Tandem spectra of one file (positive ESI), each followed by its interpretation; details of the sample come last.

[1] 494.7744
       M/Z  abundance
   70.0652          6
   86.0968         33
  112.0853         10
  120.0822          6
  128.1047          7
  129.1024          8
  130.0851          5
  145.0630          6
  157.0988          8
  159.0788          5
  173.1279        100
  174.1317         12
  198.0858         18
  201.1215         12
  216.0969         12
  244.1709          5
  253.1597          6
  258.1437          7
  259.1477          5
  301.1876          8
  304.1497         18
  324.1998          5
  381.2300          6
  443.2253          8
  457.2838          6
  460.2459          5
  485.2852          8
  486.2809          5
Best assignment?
Fragments with one fitting formula: 129.1024 C6H13N2O+, 86.0968 C5H12N+, 70.0652 C4H8N+. Observed at 170 s.

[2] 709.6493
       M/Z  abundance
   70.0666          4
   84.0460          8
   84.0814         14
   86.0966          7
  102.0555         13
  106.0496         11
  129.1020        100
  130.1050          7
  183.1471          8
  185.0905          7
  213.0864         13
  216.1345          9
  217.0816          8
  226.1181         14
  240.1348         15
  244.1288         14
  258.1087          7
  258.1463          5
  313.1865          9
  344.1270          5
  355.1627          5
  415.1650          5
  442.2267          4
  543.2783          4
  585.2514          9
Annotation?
Fragments with one fitting formula: 106.0496 C3H8NO3+, 102.0555 C4H8NO2+, 86.0966 C5H12N+, 84.0814 C5H10N+. Observed at 178 s.

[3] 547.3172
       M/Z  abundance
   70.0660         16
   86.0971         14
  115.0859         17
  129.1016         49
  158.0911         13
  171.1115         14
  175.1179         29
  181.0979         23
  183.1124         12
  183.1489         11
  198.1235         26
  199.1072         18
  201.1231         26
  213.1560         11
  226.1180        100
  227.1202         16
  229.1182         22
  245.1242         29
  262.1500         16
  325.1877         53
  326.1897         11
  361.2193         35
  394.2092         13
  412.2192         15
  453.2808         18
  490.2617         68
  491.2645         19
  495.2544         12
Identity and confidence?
Fragments with one fitting formula: 115.0859 C5H11N2O+, 86.0971 C5H12N+. Observed at 191 s.

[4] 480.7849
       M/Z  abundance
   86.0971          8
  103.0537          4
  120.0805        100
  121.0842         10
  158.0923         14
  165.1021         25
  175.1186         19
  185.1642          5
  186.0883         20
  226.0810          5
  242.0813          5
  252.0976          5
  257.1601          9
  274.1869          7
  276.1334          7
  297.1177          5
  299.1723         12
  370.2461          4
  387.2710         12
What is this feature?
Fragments with one fitting formula: 165.1021 C9H13N2O+, 158.0923 C6H12N3O2+, 120.0805 C8H10N+, 86.0971 C5H12N+. Observed at 195 s.

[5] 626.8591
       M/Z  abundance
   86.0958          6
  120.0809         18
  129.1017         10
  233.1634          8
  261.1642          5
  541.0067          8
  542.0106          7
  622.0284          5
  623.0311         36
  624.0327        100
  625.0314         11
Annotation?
Fragments with one fitting formula: 120.0809 C8H10N+, 86.0958 C5H12N+. Observed at 214 s.

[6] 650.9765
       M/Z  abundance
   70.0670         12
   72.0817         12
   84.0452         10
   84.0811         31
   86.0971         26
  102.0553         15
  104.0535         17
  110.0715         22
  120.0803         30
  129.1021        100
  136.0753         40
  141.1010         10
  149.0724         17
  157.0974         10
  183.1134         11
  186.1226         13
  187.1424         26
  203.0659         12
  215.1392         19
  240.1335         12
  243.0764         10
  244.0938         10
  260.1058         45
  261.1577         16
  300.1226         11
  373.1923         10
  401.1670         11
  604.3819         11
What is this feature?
Fragments with one fitting formula: 157.0974 C7H13N2O2+, 129.1021 C6H13N2O+, 120.0803 C8H10N+, 102.0553 C4H8NO2+, 86.0971 C5H12N+, 84.0811 C5H10N+. Observed at 235 s.

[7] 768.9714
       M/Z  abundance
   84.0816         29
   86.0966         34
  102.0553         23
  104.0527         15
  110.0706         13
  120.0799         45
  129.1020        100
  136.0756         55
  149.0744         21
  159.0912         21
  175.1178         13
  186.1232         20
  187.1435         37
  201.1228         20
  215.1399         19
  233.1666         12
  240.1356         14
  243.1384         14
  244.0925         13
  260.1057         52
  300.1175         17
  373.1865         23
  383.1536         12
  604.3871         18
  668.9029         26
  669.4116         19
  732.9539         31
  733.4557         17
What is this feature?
Fragments with one fitting formula: 159.0912 C10H11N2+, 136.0756 C8H10NO+, 129.1020 C6H13N2O+, 120.0799 C8H10N+, 110.0706 C5H8N3+, 102.0553 C4H8NO2+, 86.0966 C5H12N+. Observed at 235 s.

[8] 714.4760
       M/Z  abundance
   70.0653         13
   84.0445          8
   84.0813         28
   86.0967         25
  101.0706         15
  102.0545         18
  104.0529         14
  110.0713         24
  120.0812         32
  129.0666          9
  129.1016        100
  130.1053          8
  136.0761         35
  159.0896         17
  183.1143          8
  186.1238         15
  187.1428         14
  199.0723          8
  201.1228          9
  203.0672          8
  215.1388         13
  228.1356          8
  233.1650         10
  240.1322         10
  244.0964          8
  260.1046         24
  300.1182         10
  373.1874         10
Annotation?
Fragments with one fitting formula: 136.0761 C8H10NO+, 120.0812 C8H10N+, 110.0713 C5H8N3+, 102.0545 C4H8NO2+, 101.0706 C4H9N2O+, 86.0967 C5H12N+, 84.0813 C5H10N+, 84.0445 C4H6NO+, 70.0653 C4H8N+. Observed at 235 s.

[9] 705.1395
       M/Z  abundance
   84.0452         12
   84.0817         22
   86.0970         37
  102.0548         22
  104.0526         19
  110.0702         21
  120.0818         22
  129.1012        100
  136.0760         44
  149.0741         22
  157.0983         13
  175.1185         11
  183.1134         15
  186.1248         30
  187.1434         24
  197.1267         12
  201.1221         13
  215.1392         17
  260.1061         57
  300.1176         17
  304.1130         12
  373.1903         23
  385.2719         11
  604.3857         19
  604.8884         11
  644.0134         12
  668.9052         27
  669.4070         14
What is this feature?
Fragments with one fitting formula: 136.0760 C8H10NO+, 102.0548 C4H8NO2+, 86.0970 C5H12N+. Observed at 236 s.

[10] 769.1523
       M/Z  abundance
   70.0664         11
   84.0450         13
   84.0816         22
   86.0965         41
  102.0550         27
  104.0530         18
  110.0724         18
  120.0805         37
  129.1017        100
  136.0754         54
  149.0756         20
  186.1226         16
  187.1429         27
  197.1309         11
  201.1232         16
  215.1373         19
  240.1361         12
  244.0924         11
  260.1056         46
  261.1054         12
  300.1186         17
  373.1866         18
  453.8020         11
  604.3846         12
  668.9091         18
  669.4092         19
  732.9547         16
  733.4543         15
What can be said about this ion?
Fragments with one fitting formula: 120.0805 C8H10N+, 102.0550 C4H8NO2+, 86.0965 C5H12N+, 84.0450 C4H6NO+. Observed at 236 s.

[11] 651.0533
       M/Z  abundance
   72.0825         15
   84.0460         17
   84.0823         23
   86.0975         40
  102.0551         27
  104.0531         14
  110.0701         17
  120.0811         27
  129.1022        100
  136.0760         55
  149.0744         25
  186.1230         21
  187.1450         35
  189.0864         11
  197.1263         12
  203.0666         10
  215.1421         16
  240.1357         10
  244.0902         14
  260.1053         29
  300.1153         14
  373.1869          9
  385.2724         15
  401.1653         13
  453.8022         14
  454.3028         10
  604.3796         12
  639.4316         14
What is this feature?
Fragments with one fitting formula: 136.0760 C8H10NO+, 129.1022 C6H13N2O+, 120.0811 C8H10N+, 102.0551 C4H8NO2+. Observed at 237 s.

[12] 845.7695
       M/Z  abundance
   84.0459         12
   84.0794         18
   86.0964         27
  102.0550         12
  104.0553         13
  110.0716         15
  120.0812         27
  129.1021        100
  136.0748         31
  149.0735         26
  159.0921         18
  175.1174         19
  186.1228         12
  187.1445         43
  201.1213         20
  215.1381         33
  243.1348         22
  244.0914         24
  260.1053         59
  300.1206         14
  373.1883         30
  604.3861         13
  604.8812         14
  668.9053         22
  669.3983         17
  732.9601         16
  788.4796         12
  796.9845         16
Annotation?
Fragments with one fitting formula: 159.0921 C10H11N2+, 129.1021 C6H13N2O+, 120.0812 C8H10N+, 102.0550 C4H8NO2+, 86.0964 C5H12N+. Observed at 237 s.

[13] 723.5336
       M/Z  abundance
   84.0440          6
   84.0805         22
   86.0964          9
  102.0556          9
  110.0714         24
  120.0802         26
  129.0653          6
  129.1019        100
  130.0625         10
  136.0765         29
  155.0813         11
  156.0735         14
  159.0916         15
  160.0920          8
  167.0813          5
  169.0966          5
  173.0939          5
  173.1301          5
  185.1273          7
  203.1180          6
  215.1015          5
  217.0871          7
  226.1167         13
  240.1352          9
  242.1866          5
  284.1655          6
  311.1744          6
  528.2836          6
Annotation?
Fragments with one fitting formula: 167.0813 C8H11N2O2+, 159.0916 C10H11N2+, 155.0813 C7H11N2O2+, 129.0653 C5H9N2O2+, 120.0802 C8H10N+, 102.0556 C4H8NO2+, 86.0964 C5H12N+, 84.0805 C5H10N+, 84.0440 C4H6NO+. Observed at 238 s.

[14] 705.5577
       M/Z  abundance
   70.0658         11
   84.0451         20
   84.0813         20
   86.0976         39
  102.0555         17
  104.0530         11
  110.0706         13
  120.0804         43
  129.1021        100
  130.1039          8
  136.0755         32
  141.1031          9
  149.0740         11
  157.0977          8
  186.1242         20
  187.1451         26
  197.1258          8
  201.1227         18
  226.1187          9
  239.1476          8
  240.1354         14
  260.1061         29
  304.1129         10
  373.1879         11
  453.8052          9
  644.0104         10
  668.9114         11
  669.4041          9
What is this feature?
Fragments with one fitting formula: 136.0755 C8H10NO+, 129.1021 C6H13N2O+, 120.0804 C8H10N+, 110.0706 C5H8N3+, 102.0555 C4H8NO2+, 84.0813 C5H10N+, 84.0451 C4H6NO+, 70.0658 C4H8N+. Observed at 238 s.

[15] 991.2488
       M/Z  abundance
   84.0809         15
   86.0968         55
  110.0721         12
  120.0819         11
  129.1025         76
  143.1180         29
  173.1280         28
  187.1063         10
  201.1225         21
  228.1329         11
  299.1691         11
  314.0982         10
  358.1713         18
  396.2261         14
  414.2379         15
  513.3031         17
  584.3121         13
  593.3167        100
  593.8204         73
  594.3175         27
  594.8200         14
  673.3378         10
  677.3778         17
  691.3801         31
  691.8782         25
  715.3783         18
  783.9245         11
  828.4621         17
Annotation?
Fragments with one fitting formula: 143.1180 C7H15N2O+, 129.1025 C6H13N2O+, 86.0968 C5H12N+, 84.0809 C5H10N+. Observed at 239 s.

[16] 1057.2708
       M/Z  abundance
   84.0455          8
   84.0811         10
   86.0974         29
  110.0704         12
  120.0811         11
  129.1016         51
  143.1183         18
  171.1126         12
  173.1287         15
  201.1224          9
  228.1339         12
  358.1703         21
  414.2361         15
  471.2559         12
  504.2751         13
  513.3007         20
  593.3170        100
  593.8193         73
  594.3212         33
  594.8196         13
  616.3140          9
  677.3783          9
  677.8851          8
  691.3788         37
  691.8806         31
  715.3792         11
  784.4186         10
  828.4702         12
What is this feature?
Fragments with one fitting formula: 143.1183 C7H15N2O+, 120.0811 C8H10N+, 110.0704 C5H8N3+, 84.0811 C5H10N+. Observed at 240 s.

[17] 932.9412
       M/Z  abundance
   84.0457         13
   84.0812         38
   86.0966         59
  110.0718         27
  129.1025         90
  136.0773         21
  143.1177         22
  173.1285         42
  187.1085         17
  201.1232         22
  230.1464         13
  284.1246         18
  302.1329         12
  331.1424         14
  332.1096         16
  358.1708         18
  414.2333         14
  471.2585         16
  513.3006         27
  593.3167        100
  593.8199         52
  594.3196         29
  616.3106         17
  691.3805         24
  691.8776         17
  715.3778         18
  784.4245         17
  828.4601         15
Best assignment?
Fragments with one fitting formula: 173.1285 C8H17N2O2+, 143.1177 C7H15N2O+, 129.1025 C6H13N2O+, 86.0966 C5H12N+, 84.0812 C5H10N+. Observed at 240 s.

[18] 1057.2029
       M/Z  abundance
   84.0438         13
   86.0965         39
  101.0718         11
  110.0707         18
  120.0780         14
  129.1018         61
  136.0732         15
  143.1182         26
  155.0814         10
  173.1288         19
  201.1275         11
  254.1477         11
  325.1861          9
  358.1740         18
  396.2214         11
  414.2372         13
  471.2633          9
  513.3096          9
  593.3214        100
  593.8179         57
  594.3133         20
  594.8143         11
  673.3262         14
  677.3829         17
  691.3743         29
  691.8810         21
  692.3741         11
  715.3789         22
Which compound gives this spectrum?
Fragments with one fitting formula: 155.0814 C7H11N2O2+, 143.1182 C7H15N2O+, 110.0707 C5H8N3+, 86.0965 C5H12N+, 84.0438 C4H6NO+. Observed at 241 s.

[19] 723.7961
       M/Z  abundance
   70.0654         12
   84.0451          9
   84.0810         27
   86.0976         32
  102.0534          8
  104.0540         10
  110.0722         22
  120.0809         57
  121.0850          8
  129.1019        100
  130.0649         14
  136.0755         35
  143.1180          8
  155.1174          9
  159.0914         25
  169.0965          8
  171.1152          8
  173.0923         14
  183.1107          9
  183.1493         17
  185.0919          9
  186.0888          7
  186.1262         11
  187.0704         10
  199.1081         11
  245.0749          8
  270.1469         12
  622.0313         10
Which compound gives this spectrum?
Fragments with one fitting formula: 159.0914 C10H11N2+, 143.1180 C7H15N2O+, 136.0755 C8H10NO+, 130.0649 C9H8N+, 120.0809 C8H10N+, 84.0810 C5H10N+, 84.0451 C4H6NO+, 70.0654 C4H8N+. Observed at 247 s.

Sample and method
Sample origin: Homo sapiens
MS platform: impact
Clinical group: inflammatory bowel disease
Material: intestinal biopsy
Repository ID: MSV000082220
